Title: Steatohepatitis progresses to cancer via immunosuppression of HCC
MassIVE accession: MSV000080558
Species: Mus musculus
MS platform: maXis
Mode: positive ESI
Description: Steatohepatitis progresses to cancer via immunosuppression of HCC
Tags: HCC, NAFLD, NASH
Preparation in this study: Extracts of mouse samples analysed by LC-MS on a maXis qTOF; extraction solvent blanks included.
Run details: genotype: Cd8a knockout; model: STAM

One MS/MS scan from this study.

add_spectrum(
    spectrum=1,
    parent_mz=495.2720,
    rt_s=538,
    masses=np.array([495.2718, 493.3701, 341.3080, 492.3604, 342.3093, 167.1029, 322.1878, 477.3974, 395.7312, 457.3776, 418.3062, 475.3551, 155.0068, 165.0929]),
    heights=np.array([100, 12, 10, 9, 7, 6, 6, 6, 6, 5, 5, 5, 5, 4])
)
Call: Best ion formula, uncertain: C28H40NaO6+. This ion alone may not settle the call.
